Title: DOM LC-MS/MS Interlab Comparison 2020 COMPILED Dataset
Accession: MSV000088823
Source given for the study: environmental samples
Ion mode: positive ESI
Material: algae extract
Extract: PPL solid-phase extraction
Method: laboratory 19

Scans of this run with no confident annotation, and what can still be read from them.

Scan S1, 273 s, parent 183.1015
small (up to 20%)	43.0178 [C2H3O+] / 71.0491 [C4H7O+] / 81.0699 [C6H9+] / 83.0685 / 93.0699 [C7H9+ loss of C3H6O3] / 97.0648 [C6H9O+ loss of C4H6O2] / 97.9687 / 109.0648 [C7H9O+ loss of C3H6O2] / 109.1012 [C8H13+ loss of C2H2O3] / 127.0753 [C7H11O2+ loss of C3H4O] / 141.0910 [C8H13O2+ loss of C2H2O] / 147.0804 [C10H11O+ loss of 2 H2O] / 151.0947 / 159.9692
large (over 20%)	82.0651 / 95.0855 [C7H11+ loss of C3H4O3] / 99.0440 [C5H7O2+ loss of C5H8O] / 113.0596 [C6H9O2+ loss of C4H6O] / 113.9636 / 119.0855 [C9H11+ loss of CH2O2 + H2O] / 123.0804 / 125.0597 [C7H9O2+ loss of C3H6O] / 131.9742 / 137.0961 / 141.9586 / 155.1067 [C9H15O2+ loss of CO] / 165.0910 [C10H13O2+ loss of H2O] / 183.1016 [C10H15O3+ (precursor)]
ID: C10H15O3+; most likely C10H14O3 as [M+H]+. No structure assigned. Confidence 0.82.

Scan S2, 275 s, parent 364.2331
small (up to 20%)	57.0336 [C3H5O+] / 69.0699 [C5H9+] / 73.0648 [C4H9O+] / 86.0964 / 94.0651 / 95.0855 [C7H11+] / 97.1011 [C7H13+] / 99.0441 [C5H7O2+] / 99.0805 [C6H11O+] / 107.0855 [C8H11+] / 109.0647 [C7H9O+] / 111.0440 [C6H7O2+] / 121.1012 / 137.0961 / 141.0909 [C8H13O2+] / 143.0704 [C7H11O3+] / 145.0497 [C6H9O4+] / 165.0912 [C10H13O2+] / 203.0808 / 203.0859
large (over 20%)	97.0648 [C6H9O+] / 101.0597 [C5H9O2+] / 115.0753 [C6H11O2+] / 123.0804 / 125.0597 [C7H9O2+] / 169.0859 [C9H13O3+] / 202.0777 / 364.2332 [C17H34NO7+ (precursor)]
ID: Tentative composition C17H34NO7+. Confidence 0.62.

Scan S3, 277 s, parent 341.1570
small (up to 20%)	80.0232 / 93.0698 / 95.0467 [C4H8NaO+] / 97.0647 [C6H9O+] / 109.0647 [C7H9O+] / 109.1011 / 111.0052 / 111.0804 / 121.1011 / 123.0416 [C5H8NaO2+] / 123.0803 / 137.0572 / 137.0962 / 138.0651 / 179.1068 / 181.0834 [C8H14NaO3+] / 197.1149 [C9H18NaO3+] / 202.0777 / 203.0810 / 253.1410 [C12H22NaO4+ loss of C3H4O3] / 253.1774 / 267.1200 [C12H20NaO5+ loss of C3H6O2] / 296.1493 / 311.1101 / 324.2169
large (over 20%)	183.0627 [C7H12NaO4+] / 209.0784 [C9H14NaO4+] / 341.1571 [C15H26NaO7+ (precursor)]
ID: C15H26NaO7+; most likely C15H26O7 as [M+Na]+. No structure assigned. Confidence 0.79.

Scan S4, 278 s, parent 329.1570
small (up to 20%)	80.0233 / 81.0312 [C3H6NaO+] / 83.0104 [C2H4NaO2+] / 85.0284 [C4H5O2+] / 95.0468 [C4H8NaO+] / 95.0856 [C7H11+] / 97.0648 [C6H9O+] / 99.0440 [C5H7O2+] / 107.0856 [C8H11+] / 109.1012 [C8H13+] / 123.0803 / 125.0210 [C4H6NaO3+] / 125.0961 / 138.0651 / 165.0521 [C7H10NaO3+] / 174.9921 / 195.0994 [C9H16NaO3+] / 202.0777 / 239.0892 [C10H16NaO5+ loss of C4H10O2] / 311.1395
large (over 20%)	98.9841 / 123.0416 [C5H8NaO2+] / 137.0573 [C6H10NaO2+] / 181.0834 [C8H14NaO3+] / 183.0628 [C7H12NaO4+] / 197.0784 [C8H14NaO4+] / 255.1203 [C11H20NaO5+ loss of C3H6O2] / 329.1575 [C14H26NaO7+ (precursor)]
ID: C14H26NaO7+; most likely C14H26O7 as [M+Na]+. No structure assigned. Confidence 0.79.

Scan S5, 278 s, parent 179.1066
small (up to 20%)	43.0179 [C2H3O+] / 56.9648 / 59.0492 [C3H7O+] / 91.0543 [C7H7+ loss of C4H8O2] / 93.0699 [C7H9+ loss of C4H6O2] / 95.0491 [C6H7O+ loss of C5H8O] / 95.0856 / 97.9914 / 105.0700 [C8H9+ loss of C3H6O2] / 107.0856 [C8H11+ loss of C3H4O2] / 109.0649 [C7H9O+ loss of C4H6O] / 109.1012 [C8H13+ loss of C3H2O2] / 113.9637 / 116.0020 / 119.0855 [C9H11+ loss of C2H4O2] / 121.0649 [C8H9O+ loss of C3H6O] / 123.0441 / 127.0410 / 135.1169 [C10H15+ loss of CO2] / 136.0464 / 137.0598 [C8H9O2+ loss of C3H6] / 137.0961 / 151.1119 [C10H15O+ loss of CO] / 159.0623 / 168.0676
large (over 20%)	133.1012 [C10H13+ loss of CH2O2] / 161.0962 [C11H13O+ loss of H2O] / 179.1068 [C11H15O2+ (precursor)]
ID: C11H15O2+; most likely C11H14O2 as [M+H]+. No structure assigned. Confidence 0.75.
Ranked candidates: Loliolide, CC1(C)CC(O)CC2(C)OC(=O)C=C12 as [M+H-H2O]+: 0.19; 4a,7-dimethyl-6,8a-dihydro-5H-chromen-2-one, CC1=CC2OC(=O)C=CC2(C)CC1 as [M+H]+: 0.04; not listed: 0.77

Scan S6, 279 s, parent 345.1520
small (up to 20%)	72.0808 / 84.0809 / 95.0491 / 97.0648 [C6H9O+] / 99.0441 [C5H7O2+] / 109.0648 [C7H9O+] / 123.0805 / 125.0209 [C4H6NaO3+] / 133.1012 [C10H13+] / 153.0912 / 165.0522 [C7H10NaO3+] / 179.0679 [C8H12NaO3+] / 179.1067 [C11H15O2+] / 181.0839 / 183.0628 / 202.0777 / 211.0941 [C9H16NaO4+] / 255.1206 [C11H20NaO5+ loss of C3H6O3] / 287.0394 / 309.0876 / 323.0607 / 327.0981
large (over 20%)	123.0416 [C5H8NaO2+] / 137.0573 [C6H10NaO2+] / 161.0961 [C11H13O+] / 197.0785 [C8H14NaO4+] / 271.1152 [C11H20NaO6+ loss of C3H6O2] / 345.1526 [C14H26NaO8+ (precursor)]
ID: C14H26NaO8+; most likely C14H26O8 as [M+Na]+. No structure assigned. Confidence 0.74.

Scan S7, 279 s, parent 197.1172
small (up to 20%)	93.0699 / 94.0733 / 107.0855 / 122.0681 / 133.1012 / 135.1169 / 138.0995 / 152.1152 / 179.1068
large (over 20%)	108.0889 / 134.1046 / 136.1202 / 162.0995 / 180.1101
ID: Ion formula C11H17O3+; adduct and structure open. A better scan would help confirm this. Much of the strong signal is not assigned to this ion.

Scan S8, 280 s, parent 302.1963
small (up to 20%)	86.0964 [C5H12N+] / 102.0549 [C4H8NO2+] / 109.1011 [C8H13+] / 111.0804 [C7H11O+] / 142.0863 [C7H12NO2+] / 284.2220
large (over 20%)	95.0855 [C7H11+] / 97.0648 [C6H9O+] / 99.0440 [C5H7O2+] / 101.0596 [C5H9O2+] / 109.0647 [C7H9O+] / 121.1011 / 122.1044 / 123.0804 / 125.0596 [C7H9O2+] / 128.0705 [C6H10NO2+] / 133.1011 [C10H13+] / 147.0804 [C10H11O+] / 161.0960 [C11H13O+] / 169.0860 [C9H13O3+] / 179.1066 / 188.0918 [C8H14NO4+] / 202.0777 / 238.1437 [C13H20NO3+ loss of C2H8O2] / 246.1418 / 285.1233 / 287.0503 / 302.1960 [C15H28NO5+ (precursor)]
ID: Tentative composition C15H28NO5+. Confidence 0.84.

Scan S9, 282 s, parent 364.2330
small (up to 20%)	55.0543 [C4H7+] / 59.0492 [C3H7O+] / 73.0648 [C4H9O+] / 83.0492 [C5H7O+] / 85.0284 [C4H5O2+] / 86.0965 / 95.0855 [C7H11+] / 99.0439 [C5H7O2+] / 109.0647 [C7H9O+] / 111.0441 [C6H7O2+] / 113.0597 [C6H9O2+] / 125.0597 [C7H9O2+] / 127.0754 [C7H11O2+] / 141.0911 [C8H13O2+] / 143.0703 [C7H11O3+] / 145.0496 [C6H9O4+] / 165.0912 [C10H13O2+] / 203.0810 / 203.0857 / 251.1278 [C14H19O4+] / 346.2012
large (over 20%)	97.0648 [C6H9O+] / 101.0597 [C5H9O2+] / 115.0753 [C6H11O2+] / 123.0804 / 169.0859 [C9H13O3+] / 202.0777 / 364.2332 [C17H34NO7+ (precursor)]
ID: Tentative composition C17H34NO7+. Confidence 0.62.

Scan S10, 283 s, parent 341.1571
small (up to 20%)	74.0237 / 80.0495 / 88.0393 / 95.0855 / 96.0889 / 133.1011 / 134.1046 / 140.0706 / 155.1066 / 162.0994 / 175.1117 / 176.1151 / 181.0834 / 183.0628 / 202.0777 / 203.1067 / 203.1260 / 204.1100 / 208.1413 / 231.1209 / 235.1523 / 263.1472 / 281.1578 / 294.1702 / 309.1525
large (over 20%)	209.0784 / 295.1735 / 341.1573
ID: Tentative composition C15H26NaO7+. A better scan would help confirm this.

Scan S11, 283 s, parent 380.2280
small (up to 20%)	59.0492 [C3H7O+] / 69.0699 [C5H9+] / 73.0648 [C4H9O+] / 79.0542 [C6H7+] / 81.0699 [C6H9+] / 85.0284 [C4H5O2+] / 86.0965 / 95.0491 [C6H7O+] / 95.0855 [C7H11+] / 99.0440 [C5H7O2+] / 107.0855 [C8H11+] / 109.0648 [C7H9O+] / 109.1012 [C8H13+] / 111.0441 [C6H7O2+] / 111.0804 [C7H11O+] / 115.0752 [C6H11O2+] / 123.0804 / 125.0597 [C7H9O2+] / 137.0961 / 169.0860 [C9H13O3+] / 203.0809 / 203.0857 [C16H11+]
large (over 20%)	97.0648 [C6H9O+] / 101.0596 [C5H9O2+] / 113.0597 [C6H9O2+] / 131.0703 [C6H11O3+] / 202.0777 / 380.2279 [C17H34NO8+ (precursor)]
ID: C17H34NO8+; most likely C17H30O8 as [M+NH4]+. No structure assigned. Confidence 0.89.

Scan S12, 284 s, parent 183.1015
small (up to 20%)	43.0178 [C2H3O+] / 71.0491 [C4H7O+] / 81.0699 [C6H9+] / 93.0698 [C7H9+ loss of C3H6O3] / 95.0491 [C6H7O+ loss of C4H8O2] / 95.0855 [C7H11+ loss of C3H4O3] / 97.0648 [C6H9O+ loss of C4H6O2] / 97.9688 / 99.0440 [C5H7O2+ loss of C5H8O] / 105.0698 [C8H9+ loss of C2H6O3] / 107.0855 [C8H11+ loss of C2H4O3] / 109.0647 [C7H9O+ loss of C3H6O2] / 109.1011 [C8H13+ loss of C2H2O3] / 113.0597 [C6H9O2+ loss of C4H6O] / 119.0855 [C9H11+ loss of CH2O2 + H2O] / 123.1167 / 125.0597 [C7H9O2+ loss of C3H6O] / 131.9742 / 141.9586 / 147.0804 [C10H11O+ loss of 2 H2O] / 154.9902 / 159.9691 / 165.0910 [C10H13O2+ loss of H2O]
large (over 20%)	113.9636 / 121.1011 / 123.0804 / 137.0961 / 183.1015 [C10H15O3+ (precursor)]
ID: C10H15O3+; most likely C10H14O3 as [M+H]+. No structure assigned. Confidence 0.78.

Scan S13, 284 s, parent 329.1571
small (up to 20%)	64.0158 / 80.0233 / 81.0311 [C3H6NaO+] / 83.0104 [C2H4NaO2+] / 95.0468 [C4H8NaO+] / 95.0855 [C7H11+] / 109.0648 [C7H9O+] / 109.1011 [C8H13+] / 121.0624 [C6H10NaO+] / 123.0804 / 125.0209 [C4H6NaO3+] / 138.0651 / 165.0522 [C7H10NaO3+] / 174.9924 / 195.0992 [C9H16NaO3+] / 203.0811 / 225.0736 [C9H14NaO5+] / 237.1100 [C11H18NaO4+ loss of C3H8O3] / 239.0890 [C10H16NaO5+ loss of C4H10O2]
large (over 20%)	98.9841 / 123.0416 [C5H8NaO2+] / 137.0573 [C6H10NaO2+] / 181.0835 [C8H14NaO3+] / 183.0628 [C7H12NaO4+] / 197.0784 [C8H14NaO4+] / 202.0777 / 255.1203 [C11H20NaO5+ loss of C3H6O2] / 329.1573 [C14H26NaO7+ (precursor)]
ID: C14H26NaO7+; most likely C14H26O7 as [M+Na]+. No structure assigned. Confidence 0.80.

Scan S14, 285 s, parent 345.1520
small (up to 20%)	80.0233 / 83.0104 [C2H4NaO2+] / 97.0647 / 99.0440 / 109.0647 / 123.0804 / 125.0210 / 126.0913 / 139.0728 / 165.0521 [C7H10NaO3+] / 183.0627 / 193.0835 / 203.0811 / 211.0941 [C9H16NaO4+] / 239.0889 / 255.1202 / 327.1343 / 327.1465
large (over 20%)	123.0416 [C5H8NaO2+] / 137.0573 [C6H10NaO2+] / 179.0679 [C8H12NaO3+] / 197.0784 [C8H14NaO4+] / 202.0777 / 271.1152 [C11H20NaO6+ loss of C3H6O2] / 345.1522 [C14H26NaO8+ (precursor)]
ID: C14H26NaO8+; most likely C14H26O8 as [M+Na]+. No structure assigned. Confidence 0.76.

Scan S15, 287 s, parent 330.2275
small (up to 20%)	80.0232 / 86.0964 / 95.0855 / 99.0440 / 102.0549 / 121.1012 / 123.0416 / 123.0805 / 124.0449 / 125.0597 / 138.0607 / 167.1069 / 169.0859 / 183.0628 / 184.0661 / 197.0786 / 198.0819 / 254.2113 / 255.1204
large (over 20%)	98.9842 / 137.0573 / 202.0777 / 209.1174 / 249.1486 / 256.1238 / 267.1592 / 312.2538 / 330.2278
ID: C17H32NO5+; most likely C17H28O5 as [M+NH4]+. No structure assigned.

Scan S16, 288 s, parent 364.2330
small (up to 20%)	59.0492 [C3H7O+] / 69.0700 [C5H9+] / 73.0648 [C4H9O+] / 81.0699 [C6H9+] / 83.0492 [C5H7O+] / 85.0284 [C4H5O2+] / 95.0856 [C7H11+] / 99.0441 [C5H7O2+] / 99.0804 [C6H11O+] / 103.0389 [C4H7O3+] / 109.0647 [C7H9O+] / 111.0440 [C6H7O2+] / 125.0597 [C7H9O2+] / 141.0911 [C8H13O2+] / 145.0496 [C6H9O4+] / 152.0567 / 165.0911 [C10H13O2+] / 169.0859 [C9H13O3+] / 203.0807 / 203.0858 / 341.8783 / 346.2008
large (over 20%)	97.0648 [C6H9O+] / 101.0597 [C5H9O2+] / 115.0753 [C6H11O2+] / 123.0804 / 202.0777 / 364.2334 [C17H34NO7+ (precursor)]
ID: Tentative composition C17H34NO7+. Confidence 0.62.

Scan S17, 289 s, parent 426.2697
small (up to 20%)	55.0543 [C4H7+] / 57.0336 [C3H5O+] / 59.0492 [C3H7O+] / 69.0699 [C5H9+] / 71.0492 [C4H7O+] / 73.0648 [C4H9O+] / 81.0699 [C6H9+] / 85.0284 [C4H5O2+] / 85.0648 [C5H9O+] / 95.0855 [C7H11+] / 109.0647 [C7H9O+] / 109.1012 [C8H13+] / 111.0440 [C6H7O2+] / 111.0804 [C7H11O+] / 125.0597 [C7H9O2+] / 131.0703 [C6H11O3+] / 137.0961 / 155.1068 [C9H15O2+] / 203.0809 / 203.0863 [C16H11+] / 426.2694 [C19H40NO9+ (precursor)]
large (over 20%)	97.0648 [C6H9O+] / 99.0440 [C5H7O2+] / 101.0597 [C5H9O2+] / 113.0597 [C6H9O2+] / 115.0753 [C6H11O2+] / 123.0804 / 202.0777
ID: C19H40NO9+; most likely C19H36O9 as [M+NH4]+. No structure assigned. Confidence 0.78.

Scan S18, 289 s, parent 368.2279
small (up to 20%)	55.0542 [C4H7+] / 57.0335 [C3H5O+] / 59.0492 [C3H7O+] / 69.0335 [C4H5O+] / 69.0699 [C5H9+] / 71.0491 [C4H7O+] / 73.0648 [C4H9O+] / 81.0699 [C6H9+] / 85.0285 [C4H5O2+] / 85.0648 [C5H9O+] / 93.0699 [C7H9+] / 95.0491 [C6H7O+] / 109.0647 [C7H9O+] / 113.0597 [C6H9O2+] / 115.0753 [C6H11O2+] / 180.1384 [C11H18NO+] / 203.0804 / 209.0784 / 308.2335 / 368.2275 [C16H34NO8+ (precursor)]
large (over 20%)	95.0855 [C7H11+] / 97.0647 [C6H9O+] / 99.0440 [C5H7O2+] / 101.0597 [C5H9O2+] / 111.0804 [C7H11O+] / 123.0804 / 131.0703 [C6H11O3+] / 202.0777
ID: C16H34NO8+; most likely C16H30O8 as [M+NH4]+. No structure assigned. Confidence 0.82.

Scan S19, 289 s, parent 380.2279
small (up to 20%)	55.0543 [C4H7+] / 59.0492 [C3H7O+] / 71.0492 [C4H7O+] / 73.0649 [C4H9O+] / 85.0284 [C4H5O2+] / 86.0964 / 93.0699 [C7H9+] / 95.0855 [C7H11+] / 99.0440 [C5H7O2+] / 109.0648 [C7H9O+] / 109.1012 [C8H13+] / 111.0805 [C7H11O+] / 113.0597 [C6H9O2+] / 115.0753 [C6H11O2+] / 123.0804 / 125.0594 [C7H9O2+] / 131.0704 [C6H11O3+] / 137.0961 / 169.0859 [C9H13O3+] / 180.1019 [C10H14NO2+] / 194.0756 / 203.0805 / 203.0858 [C16H11+] / 362.2325 / 380.2274 [C17H34NO8+ (precursor)]
large (over 20%)	97.0648 [C6H9O+] / 101.0597 [C5H9O2+] / 202.0777
ID: C17H34NO8+; most likely C17H30O8 as [M+NH4]+. No structure assigned. Confidence 0.88.
